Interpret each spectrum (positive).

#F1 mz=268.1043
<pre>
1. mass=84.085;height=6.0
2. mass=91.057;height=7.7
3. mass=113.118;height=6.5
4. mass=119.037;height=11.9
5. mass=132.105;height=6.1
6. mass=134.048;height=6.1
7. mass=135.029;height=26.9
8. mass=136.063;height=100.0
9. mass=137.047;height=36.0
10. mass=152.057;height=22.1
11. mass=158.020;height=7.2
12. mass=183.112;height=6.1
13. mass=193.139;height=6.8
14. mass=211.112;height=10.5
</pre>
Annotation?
[M+H]+ of C10H13N5O4, probably Adenosine, Nc1ncnc2c1ncn2C1OC(CO)C(O)C1O. Confidence 0.79. Retention 0.5 min.
Candidates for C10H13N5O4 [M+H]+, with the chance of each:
Adenosine, Nc1ncnc2c1ncn2C1OC(CO)C(O)C1O 0.79
not listed 0.21
Peaks:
m/z 158.020 C4H4N3O4+ (loss of C6H10N2)
m/z 152.057 C5H6N5O+ (loss of C5H8O3)
m/z 137.047 C5H5N4O+ (loss of C5H9NO3)
m/z 136.063 C5H6N5+ protonated adenine
m/z 135.029 C5H3N4O+ (loss of C5H11NO3)

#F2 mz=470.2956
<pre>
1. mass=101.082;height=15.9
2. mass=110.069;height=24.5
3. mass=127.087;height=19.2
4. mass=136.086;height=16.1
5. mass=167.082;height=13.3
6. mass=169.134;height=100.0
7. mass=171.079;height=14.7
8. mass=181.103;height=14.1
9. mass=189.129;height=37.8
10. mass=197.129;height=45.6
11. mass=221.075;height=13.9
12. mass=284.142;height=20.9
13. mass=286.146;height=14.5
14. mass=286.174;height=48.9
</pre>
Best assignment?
Formula: undetermined. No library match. Retention 2.8 min.

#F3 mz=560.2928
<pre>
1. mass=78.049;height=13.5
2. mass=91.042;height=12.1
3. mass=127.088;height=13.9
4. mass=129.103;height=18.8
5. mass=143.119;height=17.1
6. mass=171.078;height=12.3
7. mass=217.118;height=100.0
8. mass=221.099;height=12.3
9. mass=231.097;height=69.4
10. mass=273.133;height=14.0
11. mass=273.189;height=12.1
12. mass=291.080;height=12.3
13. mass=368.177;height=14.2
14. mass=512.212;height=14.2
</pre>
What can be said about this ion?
Fragments with one fitting formula: 143.119 C7H15N2O+. Formula: undetermined. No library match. Retention 3.0 min.

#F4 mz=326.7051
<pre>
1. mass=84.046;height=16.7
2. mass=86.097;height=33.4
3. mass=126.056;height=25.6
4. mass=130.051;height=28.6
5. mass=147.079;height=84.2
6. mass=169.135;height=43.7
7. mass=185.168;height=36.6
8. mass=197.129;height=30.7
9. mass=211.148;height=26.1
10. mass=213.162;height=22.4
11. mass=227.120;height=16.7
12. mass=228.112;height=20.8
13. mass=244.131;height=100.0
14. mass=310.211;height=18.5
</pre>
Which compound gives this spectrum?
Fragments with one fitting formula: 126.056 C6H8NO2+, 86.097 C5H12N+, 84.046 C4H6NO+. Formula: undetermined. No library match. Retention 3.4 min.

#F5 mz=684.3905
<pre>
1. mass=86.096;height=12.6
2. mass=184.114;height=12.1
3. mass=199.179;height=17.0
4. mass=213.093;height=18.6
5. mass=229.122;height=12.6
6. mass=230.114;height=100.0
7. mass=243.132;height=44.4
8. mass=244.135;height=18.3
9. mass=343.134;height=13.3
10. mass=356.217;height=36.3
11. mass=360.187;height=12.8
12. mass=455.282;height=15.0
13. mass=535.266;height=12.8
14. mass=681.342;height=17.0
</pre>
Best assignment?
C31H54N7O10+; most likely C31H53N7O10 as [M+H]+. No structure assigned. This scan alone may not settle the call. Confidence 0.76. Retention 3.4 min.
Peaks:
m/z 535.266 C27H39N2O9+ (loss of C4H15N5O)
m/z 229.122 C15H17O2+
m/z 86.096 C5H12N+

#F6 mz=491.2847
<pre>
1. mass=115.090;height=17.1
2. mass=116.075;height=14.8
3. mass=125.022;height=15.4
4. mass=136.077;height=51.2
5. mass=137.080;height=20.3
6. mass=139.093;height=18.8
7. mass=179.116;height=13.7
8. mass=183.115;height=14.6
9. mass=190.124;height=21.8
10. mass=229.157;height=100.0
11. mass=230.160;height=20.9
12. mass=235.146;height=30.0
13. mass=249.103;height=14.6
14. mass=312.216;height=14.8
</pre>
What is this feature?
Tentative composition C25H39N4O6+. Confidence 0.57. Retention 3.5 min.
Candidates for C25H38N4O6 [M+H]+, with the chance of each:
tyrosyl-l-valyl-l-prolyl-l-leucine, CC(C)CC(NC(=O)C1CCCN1C(=O)C(NC(=O)C(N)Cc1ccc(O)cc1)C(C)C)C(=O)O 0.29
not listed 0.71
Peaks:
m/z 312.216 C17H30NO4+ (loss of C8H9N3O2)
m/z 249.103 C16H13N2O+
m/z 235.146 C13H19N2O2+
m/z 190.124 C12H16NO+
m/z 136.077 C8H10NO+

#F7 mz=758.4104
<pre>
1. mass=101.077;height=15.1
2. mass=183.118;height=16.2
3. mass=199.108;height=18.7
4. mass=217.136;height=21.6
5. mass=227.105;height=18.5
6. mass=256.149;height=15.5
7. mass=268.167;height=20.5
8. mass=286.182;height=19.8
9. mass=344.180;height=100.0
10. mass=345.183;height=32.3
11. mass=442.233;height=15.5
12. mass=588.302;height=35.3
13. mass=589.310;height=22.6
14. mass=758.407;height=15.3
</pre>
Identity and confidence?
C37H56N7O10+; most likely C37H55N7O10 as [M+H]+. No structure assigned. This scan alone may not settle the call. Confidence 0.79. Retention 3.9 min.
Candidates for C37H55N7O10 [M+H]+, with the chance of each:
CC(NC(=O)C(N)C(C)C)C(=O)N1CCCC1C(=O)NC(Cc1ccccc1)C(=O)N1CCCC1C(=O)NC(CCC(=O)O)C(=O)NC(C(=O)O)C(C)C (in silico) 0.16
not listed 0.84
Peaks:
m/z 758.407 C37H56N7O10+ (precursor)
m/z 589.310 C31H45N2O9+ (loss of C6H11N5O)
m/z 199.108 C9H15N2O3+
m/z 183.118 C14H15+

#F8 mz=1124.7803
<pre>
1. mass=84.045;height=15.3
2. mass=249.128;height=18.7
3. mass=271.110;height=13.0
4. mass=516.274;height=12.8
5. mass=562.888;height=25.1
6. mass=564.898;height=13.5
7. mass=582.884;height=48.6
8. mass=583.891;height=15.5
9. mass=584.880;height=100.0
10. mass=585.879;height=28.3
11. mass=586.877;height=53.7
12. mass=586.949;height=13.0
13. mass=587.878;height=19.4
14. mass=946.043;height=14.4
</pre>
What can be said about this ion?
Fragments with one fitting formula: 84.045 C4H6NO+. Formula: undetermined. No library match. Retention 5.1 min.

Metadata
Species named by the depositors: Homo sapiens
Acquired on: maXis
Preparation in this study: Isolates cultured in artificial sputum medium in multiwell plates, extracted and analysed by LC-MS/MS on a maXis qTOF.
Material: culture
Medium: artificial sputum medium
Title: CF Strains ASM Media
Keywords: Cystic Fibrosis, isolates, pathogen
MassIVE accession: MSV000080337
